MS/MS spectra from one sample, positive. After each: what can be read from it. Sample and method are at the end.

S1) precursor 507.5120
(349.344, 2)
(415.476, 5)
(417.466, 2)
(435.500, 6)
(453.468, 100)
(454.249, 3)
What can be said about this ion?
Best ion formula, uncertain: C34H67O2+. This scan alone may not settle the call. It comes off at 69.3 min.

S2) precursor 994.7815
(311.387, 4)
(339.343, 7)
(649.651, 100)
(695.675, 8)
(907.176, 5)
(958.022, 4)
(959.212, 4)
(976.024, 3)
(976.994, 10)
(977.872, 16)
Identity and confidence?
Best ion formula, uncertain: C65H104NO6+. (p = 0.58). It comes off at 69.2 min.

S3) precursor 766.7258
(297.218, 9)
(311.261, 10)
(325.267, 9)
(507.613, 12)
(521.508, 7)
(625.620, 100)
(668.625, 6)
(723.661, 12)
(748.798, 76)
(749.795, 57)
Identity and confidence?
Best ion formula, uncertain: C48H96NO5+. Some main peaks are unassigned, so the spectrum may be mixed. It comes off at 69.3 min.

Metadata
Organism: Mus musculus
Acquired on: LTQ Orbitrap Velos
Preparation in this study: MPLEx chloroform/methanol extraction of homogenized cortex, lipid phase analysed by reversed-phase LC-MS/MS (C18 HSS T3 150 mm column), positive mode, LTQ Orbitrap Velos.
Treatment: mock (PBS)
Method: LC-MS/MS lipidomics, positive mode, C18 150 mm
Material: brain cortex
Time: 1 days
Extract: MPLEx chloroform/methanol, lipid phase
Strain: C57BL/6J
Dataset: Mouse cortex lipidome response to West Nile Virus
